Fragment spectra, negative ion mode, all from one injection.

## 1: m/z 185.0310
1. 69.0083(3)
2. 71.0237(11) [C2H3N2O- loss of C3H2N2O3]
3. 97.0032(100) [C3HN2O2- loss of C2H4N2O2]
4. 97.0281(3)
5. 98.0014(4)
6. 99.0189(20) [C3H3N2O2- loss of C2H2N2O2]
7. 114.0299(50) [C3H4N3O2- loss of C2HNO2]
8. 140.0087(34) [C4H2N3O3- loss of CH3NO]
9. 141.0202(15)
10. 142.0248(84) [C4H4N3O3- loss of HNCO]
Annotation: Ion formula probably C5H5N4O4-. RT 5.9 min. Energy setting: 30.

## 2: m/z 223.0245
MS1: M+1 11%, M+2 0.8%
1. 121.0286(2)
2. 135.0441(79) [C8H7O2- loss of C2O4]
3. 147.0443(6)
4. 149.0234(65) [C8H5O3- loss of C2H2O3]
5. 164.0471(100)
6. 179.0344(13) [C9H7O4- loss of CO2]
7. 179.0707(4)
8. 193.0133(3)
9. 208.0373(12)
10. 223.0246(81) [C10H7O6- precursor]
Annotation: Ion C10H7O6-, likely [M-H]- of C10H8O6; structure open. RT 5.8 min. Energy setting: 30.

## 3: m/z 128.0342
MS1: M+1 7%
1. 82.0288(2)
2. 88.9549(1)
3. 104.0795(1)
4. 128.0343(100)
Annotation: Composition C5H6NO3-; not identified further. A better scan would help confirm this. RT 5.9 min. Energy setting: 30.

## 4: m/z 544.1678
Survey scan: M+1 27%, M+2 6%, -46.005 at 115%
1. 59.0126(60) [C2H3O2-]
2. 89.0231(45) [C3H5O3-]
3. 101.0232(42) [C4H5O3-]
4. 101.9950(43)
5. 116.0495(39) [C8H6N-]
6. 186.0554(100) [C11H8NO2-]
7. 226.0508(44)
8. 439.1507(53)
9. 448.1243(63)
10. 498.1619(71)
Annotation: Ion formula probably C23H30NO14-. RT 5.8 min. Energy setting: 30.

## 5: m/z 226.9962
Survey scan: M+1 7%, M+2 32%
1. 57.0333(14) [C3H5O- loss of C3H3ClO6]
2. 71.0126(17) [C3H3O2- loss of C3H5ClO5]
3. 83.0125(11) [C4H3O2- loss of C2H5ClO5]
4. 85.0282(13) [C4H5O2- loss of C2H3ClO5]
5. 99.0076(100) [C4H3O3- loss of C2H5ClO4]
6. 111.0076(42) [C5H3O3- loss of CH5ClO4]
7. 112.9869(79) [C4HO4- loss of C2H7ClO3]
8. 129.0182(26) [C5H5O4- loss of CH3ClO3]
9. 173.0084(28) [C6H5O6- loss of H3ClO]
10. 226.9962(13) [C6H8ClO7- precursor]
Annotation: Ion C6H8ClO7-, likely [M-H]- of C6H9ClO7; structure open. RT 5.6 min. Energy setting: 30.
Possible structures (probability): O=C1OC(C(O)CO)C2(O)OC12O as [M+Cl]- (0.08) | 5-[(1S)-1,2-dihydroxyethyl]-4-hydroperoxyoxolane-2,3-dione, O=C1OC(C(O)CO)C(OO)C1=O as [M+Cl]- (0.07) | 5-[(1S)-1,2-dihydroxyethyl]-3,3-dihydroxyoxolane-2,4-dione, O=C1OC(C(O)CO)C(=O)C1(O)O as [M+Cl]- (0.06) | O=C(O)C(O)C(O)C(Cl)C(O)C(=O)O as [M-H]- (in silico) (0.04) | other (0.75)

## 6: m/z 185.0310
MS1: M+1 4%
1. 69.0082(5) [C2HN2O- loss of C3H4N2O3]
2. 71.0238(10) [C2H3N2O- loss of C3H2N2O3]
3. 72.0077(2)
4. 97.0032(100) [C3HN2O2- loss of C2H4N2O2]
5. 99.0188(24) [C3H3N2O2- loss of C2H2N2O2]
6. 114.0298(49) [C3H4N3O2- loss of C2HNO2]
7. 140.0091(34) [C4H2N3O3- loss of CH3NO]
8. 141.0913(2)
9. 142.0248(82) [C4H4N3O3- loss of HNCO]
10. 185.0322(2)
Annotation: Ion formula probably C5H5N4O4-. RT 5.8 min. Energy setting: 30.

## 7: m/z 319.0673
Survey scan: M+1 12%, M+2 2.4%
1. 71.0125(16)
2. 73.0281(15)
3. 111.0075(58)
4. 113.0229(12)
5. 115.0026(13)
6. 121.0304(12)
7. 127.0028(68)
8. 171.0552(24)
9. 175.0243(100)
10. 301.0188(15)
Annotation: By mass alone: 127.0028 C5H3O4-, 115.0026 C4H3O4-, 113.0229 C5H5O3-, 111.0075 C5H3O3-, 73.0281 C3H5O2-, 71.0125 C3H3O2-. Ranked ion formulas (unconfirmed): C13H11N4O6- 0.12. RT 5.6 min. Energy setting: 30.

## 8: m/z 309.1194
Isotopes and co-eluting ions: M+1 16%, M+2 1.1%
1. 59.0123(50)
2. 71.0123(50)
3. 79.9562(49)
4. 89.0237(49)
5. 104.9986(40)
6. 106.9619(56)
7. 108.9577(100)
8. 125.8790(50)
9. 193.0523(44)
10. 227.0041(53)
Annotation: Ion formula probably C12H21O9-. A better scan would help confirm this. RT 5.7 min. Energy setting: 30.

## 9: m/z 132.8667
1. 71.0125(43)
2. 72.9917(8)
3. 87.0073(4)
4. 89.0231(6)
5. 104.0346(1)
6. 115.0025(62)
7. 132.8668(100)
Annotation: No confident match or formula. The spectrum may be mixed. RT 5.6 min. Energy setting: 30.

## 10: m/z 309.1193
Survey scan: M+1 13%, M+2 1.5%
1. 61.9868(14)
2. 71.0126(23) [C3H3O2-]
3. 73.0713(15)
4. 80.9639(54)
5. 101.0233(14) [C4H5O3-]
6. 147.0653(100) [C6H11O4- loss of C6H10O5]
7. 159.0446(13) [C10H7O2- loss of C2H14O7]
8. 161.0440(24) [C6H9O5- loss of C6H12O4]
9. 218.2438(25)
10. 218.2652(15)
Annotation: Ion formula probably C12H21O9-. RT 5.6 min. Energy setting: 30.

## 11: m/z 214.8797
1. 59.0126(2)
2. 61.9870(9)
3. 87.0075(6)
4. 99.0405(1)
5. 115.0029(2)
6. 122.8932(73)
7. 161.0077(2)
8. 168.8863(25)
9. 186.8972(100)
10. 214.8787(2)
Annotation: Likely inorganic or metal-containing ion. RT 5.6 min. Energy setting: 30.

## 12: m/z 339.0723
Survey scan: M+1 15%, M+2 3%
1. 71.0126(20) [C3H3O2-]
2. 115.0026(28) [C4H3O4- (piece *C(CC(=O)O)C(=O)O)]
3. 133.0133(84) [C4H5O5- (piece *OC(CC(=O)O)C(=O)O)]
4. 147.0443(4) [C9H7O2- loss of C6H8O7]
5. 149.0235(20) [C8H5O3- loss of C7H10O6]
6. 164.0471(74) [C9H8O3-•]
7. 179.0705(7) [C10H11O3- (piece *C=Cc1cc(OC)c(O)c(OC)c1)]
8. 179.1072(18)
9. 223.0611(100)
10. 223.0960(6) [C12H15O4- loss of C3O5]
Annotation: Likely Sinapoyl malate, COc1cc(C=CC(=O)OC(CC(=O)O)C(=O)O)cc(OC)c1O (C15H16O9, [M-H]-). Class: Cinnamic acids and derivatives. RT 5.9 min. Energy setting: 30.
Possible structures for C15H16O9 [M-H]- (probability): Sinapoyl malate, COc1cc(C=CC(=O)OC(CC(=O)O)C(=O)O)cc(OC)c1O (0.86) | other (0.14)

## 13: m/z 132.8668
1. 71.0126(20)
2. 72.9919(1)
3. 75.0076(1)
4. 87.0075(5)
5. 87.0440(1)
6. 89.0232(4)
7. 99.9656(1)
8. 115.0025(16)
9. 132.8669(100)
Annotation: No confident match or formula. The spectrum may be mixed. RT 5.9 min. Energy setting: 30.

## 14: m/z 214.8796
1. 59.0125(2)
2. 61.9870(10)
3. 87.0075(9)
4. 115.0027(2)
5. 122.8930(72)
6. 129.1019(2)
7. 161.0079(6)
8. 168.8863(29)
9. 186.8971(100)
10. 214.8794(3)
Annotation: Likely inorganic or metal-containing ion. RT 5.7 min. Energy setting: 30.

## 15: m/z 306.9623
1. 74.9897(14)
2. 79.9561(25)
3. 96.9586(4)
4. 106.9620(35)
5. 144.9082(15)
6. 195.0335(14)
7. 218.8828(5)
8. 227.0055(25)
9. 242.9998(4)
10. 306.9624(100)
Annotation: Likely magnesium adduct ion: MgC10H4N2O6Cl-. RT 5.8 min. Energy setting: 30.

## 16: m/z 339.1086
1. 71.0126(16) [C3H3O2-]
2. 115.0026(23) [C4H3O4-]
3. 133.0132(65) [C4H5O5-]
4. 135.1169(3)
5. 149.0235(14) [C8H5O3- loss of C8H14O5]
6. 164.0471(59) [C9H8O3-•]
7. 179.0706(6) [C10H11O3- loss of C6H8O5]
8. 179.1071(21) [C11H15O2- loss of C5H4O6]
9. 223.0609(100)
10. 223.0959(7) [C12H15O4- loss of C4H4O4]
Annotation: Ion C16H19O8-, likely [M-H]- of C16H20O8; structure open. The spectrum may be mixed. RT 5.9 min. Energy setting: 30.

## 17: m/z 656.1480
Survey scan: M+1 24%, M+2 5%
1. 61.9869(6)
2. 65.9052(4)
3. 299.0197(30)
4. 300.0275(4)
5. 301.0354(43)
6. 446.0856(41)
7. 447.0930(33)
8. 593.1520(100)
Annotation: Ranked ion formulas (unconfirmed): C38H27NO8P- 0.27; C28H34NO13S2- 0.09. RT 5.8 min. Energy setting: 30.

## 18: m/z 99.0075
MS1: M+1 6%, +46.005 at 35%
1. 68.9967(2)
2. 71.0126(100) [C3H3O2- loss of CO]
3. 77.8951(2)
4. 78.9647(2)
5. 99.0074(9) [C4H3O3- precursor]
Annotation: Ion formula probably C4H3O3-. RT 5.5 min. Energy setting: 30.

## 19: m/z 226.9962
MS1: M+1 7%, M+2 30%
1. 57.0333(16) [C3H5O- loss of C3H3ClO6]
2. 71.0126(18) [C3H3O2- loss of C3H5ClO5]
3. 83.0126(13) [C4H3O2- loss of C2H5ClO5]
4. 85.0283(14) [C4H5O2- loss of C2H3ClO5]
5. 99.0076(100) [C4H3O3- loss of C2H5ClO4]
6. 111.0076(48) [C5H3O3- loss of CH5ClO4]
7. 112.9869(88) [C4HO4- loss of C2H7ClO3]
8. 129.0183(31) [C5H5O4- loss of CH3ClO3]
9. 173.0086(30) [C6H5O6- loss of H3ClO]
10. 226.9964(12) [C6H8ClO7- precursor]
Annotation: Ion C6H8ClO7-, likely [M-H]- of C6H9ClO7; structure open. RT 5.6 min. Energy setting: 30.
Possible structures (probability): O=C1OC(C(O)CO)C2(O)OC12O as [M+Cl]- (0.08) | 5-[(1S)-1,2-dihydroxyethyl]-4-hydroperoxyoxolane-2,3-dione, O=C1OC(C(O)CO)C(OO)C1=O as [M+Cl]- (0.07) | 5-[(1S)-1,2-dihydroxyethyl]-3,3-dihydroxyoxolane-2,4-dione, O=C1OC(C(O)CO)C(=O)C1(O)O as [M+Cl]- (0.06) | O=C(O)C(O)C(O)C(Cl)C(O)C(=O)O as [M-H]- (in silico) (0.04) | other (0.75)

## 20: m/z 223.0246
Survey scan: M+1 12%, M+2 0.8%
1. 121.0286(2)
2. 135.0441(72) [C8H7O2- loss of C2O4]
3. 147.0442(5)
4. 149.0235(63) [C8H5O3- loss of C2H2O3]
5. 164.0471(100)
6. 179.0343(13) [C9H7O4- loss of CO2]
7. 179.0707(4)
8. 193.0137(2)
9. 208.0373(10)
10. 223.0241(71) [C10H7O6- precursor]
Annotation: Ion C10H7O6-, likely [M-H]- of C10H8O6; structure open. RT 5.9 min. Energy setting: 30.

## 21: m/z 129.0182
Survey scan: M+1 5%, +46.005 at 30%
1. 52.9699(9)
2. 57.0333(66) [C3H5O- loss of C2O3]
3. 67.0177(100) [C4H3O- loss of CH2O3]
4. 129.0185(9) [C5H5O4- precursor]
Annotation: Ion formula probably C5H5O4-. RT 5.8 min. Energy setting: 30.

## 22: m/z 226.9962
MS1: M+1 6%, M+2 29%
1. 57.0333(15) [C3H5O- loss of C3H3ClO6]
2. 71.0126(17) [C3H3O2- loss of C3H5ClO5]
3. 85.0283(17) [C4H5O2- loss of C2H3ClO5]
4. 99.0076(100) [C4H3O3- loss of C2H5ClO4]
5. 111.0076(56) [C5H3O3- loss of CH5ClO4]
6. 112.9869(93) [C4HO4- loss of C2H7ClO3]
7. 129.0183(33) [C5H5O4- loss of CH3ClO3]
8. 142.9978(12) [C5H3O5- loss of CH5ClO2]
9. 173.0084(29) [C6H5O6- loss of H3ClO]
10. 226.9966(20) [C6H8ClO7- precursor]
Annotation: Ion C6H8ClO7-, likely [M-H]- of C6H9ClO7; structure open. RT 5.7 min. Energy setting: 30.
Possible structures (probability): O=C1OC(C(O)CO)C2(O)OC12O as [M+Cl]- (0.08) | 5-[(1S)-1,2-dihydroxyethyl]-4-hydroperoxyoxolane-2,3-dione, O=C1OC(C(O)CO)C(OO)C1=O as [M+Cl]- (0.07) | 5-[(1S)-1,2-dihydroxyethyl]-3,3-dihydroxyoxolane-2,4-dione, O=C1OC(C(O)CO)C(=O)C1(O)O as [M+Cl]- (0.06) | O=C(O)C(O)C(O)C(Cl)C(O)C(=O)O as [M-H]- (in silico) (0.04) | other (0.75)

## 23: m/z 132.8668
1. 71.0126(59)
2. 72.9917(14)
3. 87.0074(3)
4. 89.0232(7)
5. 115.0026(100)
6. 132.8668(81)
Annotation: Unknown. The spectrum may be mixed. RT 5.6 min. Energy setting: 30.

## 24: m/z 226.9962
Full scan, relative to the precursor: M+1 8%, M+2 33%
1. 57.0332(13) [C3H5O- loss of C3H3ClO6]
2. 71.0126(16) [C3H3O2- loss of C3H5ClO5]
3. 83.0126(10) [C4H3O2- loss of C2H5ClO5]
4. 85.0282(16) [C4H5O2- loss of C2H3ClO5]
5. 99.0076(100) [C4H3O3- loss of C2H5ClO4]
6. 111.0076(42) [C5H3O3- loss of CH5ClO4]
7. 112.9869(78) [C4HO4- loss of C2H7ClO3]
8. 129.0184(25) [C5H5O4- loss of CH3ClO3]
9. 173.0085(27) [C6H5O6- loss of H3ClO]
10. 226.9964(13) [C6H8ClO7- precursor]
Annotation: Ion C6H8ClO7-, likely [M-H]- of C6H9ClO7; structure open. RT 5.9 min. Energy setting: 30.
Possible structures (probability): O=C1OC(C(O)CO)C2(O)OC12O as [M+Cl]- (0.08) | 5-[(1S)-1,2-dihydroxyethyl]-4-hydroperoxyoxolane-2,3-dione, O=C1OC(C(O)CO)C(OO)C1=O as [M+Cl]- (0.07) | 5-[(1S)-1,2-dihydroxyethyl]-3,3-dihydroxyoxolane-2,4-dione, O=C1OC(C(O)CO)C(=O)C1(O)O as [M+Cl]- (0.06) | O=C(O)C(O)C(O)C(Cl)C(O)C(=O)O as [M-H]- (in silico) (0.04) | other (0.75)

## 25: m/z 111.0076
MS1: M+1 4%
1. 55.0176(23) [C3H3O- loss of C2O2]
2. 65.9048(3)
3. 83.0126(100) [C4H3O2- loss of CO]
4. 89.9524(2)
5. 111.0077(21) [C5H3O3- precursor]
Annotation: Ion C5H3O3-, likely [M-H]- of C5H4O3; structure open. RT 5.6 min. Energy setting: 30.

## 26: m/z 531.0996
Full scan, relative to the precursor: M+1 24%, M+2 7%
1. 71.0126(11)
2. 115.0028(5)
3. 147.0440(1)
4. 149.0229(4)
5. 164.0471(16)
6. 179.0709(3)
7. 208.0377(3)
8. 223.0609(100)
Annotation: By mass alone: 71.0126 C3H3O2-. Ranked ion formulas (unconfirmed): C22H27O11S2- 0.25. RT 5.9 min. Energy setting: 30.

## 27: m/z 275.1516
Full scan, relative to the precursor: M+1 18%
1. 119.0491(100) [C8H7O- (piece *C=Cc1ccc(O)cc1)]
2. 175.0239(3)
3. 233.1294(17)
4. 275.1514(32) [C14H19N4O2- precursor]
Annotation: Likely Coumaroyl agmatine, NC(N)=NCCCCNC(=O)C=Cc1ccc(O)cc1 (C14H20N4O2, [M-H]-). Class: Cinnamic acids and derivatives. RT 5.6 min. Energy setting: 30.
Possible structures for C14H20N4O2 [M-H]- (probability): Coumaroyl agmatine, NC(N)=NCCCCNC(=O)C=Cc1ccc(O)cc1 (0.76) | other (0.24)

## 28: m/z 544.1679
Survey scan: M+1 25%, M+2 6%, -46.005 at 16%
1. 59.0126(32) [C2H3O2-]
2. 71.0126(38) [C3H3O2-]
3. 89.0231(28) [C3H5O3-]
4. 101.0231(27) [C4H5O3-]
5. 161.0449(43) [C6H9O5-]
6. 186.0554(100) [C11H8NO2-]
7. 188.0706(20) [C11H10NO2-]
8. 204.0660(36) [C11H10NO3-]
9. 439.1498(38)
10. 498.1630(25)
Annotation: Ion formula probably C23H30NO14-. RT 5.6 min. Energy setting: 30.

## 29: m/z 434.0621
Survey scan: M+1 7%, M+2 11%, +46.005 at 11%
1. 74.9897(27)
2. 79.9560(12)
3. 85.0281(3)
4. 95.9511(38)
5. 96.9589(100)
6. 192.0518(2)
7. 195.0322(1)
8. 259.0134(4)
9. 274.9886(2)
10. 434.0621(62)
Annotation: Ranked ion formulas (unconfirmed): C12H20NO14S- 0.18; C11H21N3O11PS- 0.09. RT 5.6 min. Energy setting: 30.

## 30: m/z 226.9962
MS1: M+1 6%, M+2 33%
1. 57.0332(16) [C3H5O- loss of C3H3ClO6]
2. 71.0126(18) [C3H3O2- loss of C3H5ClO5]
3. 85.0283(16) [C4H5O2- loss of C2H3ClO5]
4. 99.0076(100) [C4H3O3- loss of C2H5ClO4]
5. 111.0076(44) [C5H3O3- loss of CH5ClO4]
6. 112.9869(82) [C4HO4- loss of C2H7ClO3]
7. 129.0182(27) [C5H5O4- loss of CH3ClO3]
8. 142.9978(11) [C5H3O5- loss of CH5ClO2]
9. 173.0084(32) [C6H5O6- loss of H3ClO]
10. 226.9963(14) [C6H8ClO7- precursor]
Annotation: Ion C6H8ClO7-, likely [M-H]- of C6H9ClO7; structure open. RT 5.8 min. Energy setting: 30.
Possible structures (probability): O=C1OC(C(O)CO)C2(O)OC12O as [M+Cl]- (0.08) | 5-[(1S)-1,2-dihydroxyethyl]-4-hydroperoxyoxolane-2,3-dione, O=C1OC(C(O)CO)C(OO)C1=O as [M+Cl]- (0.07) | 5-[(1S)-1,2-dihydroxyethyl]-3,3-dihydroxyoxolane-2,4-dione, O=C1OC(C(O)CO)C(=O)C1(O)O as [M+Cl]- (0.06) | O=C(O)C(O)C(O)C(Cl)C(O)C(=O)O as [M-H]- (in silico) (0.04) | other (0.75)

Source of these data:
Organism: Arabidopsis thaliana
Acquired on: Thermo Q Exactive HF hybrid Orbitrap
Sample: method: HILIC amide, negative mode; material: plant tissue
Dataset: Arabidopsis Nit1 knockout metabolomics
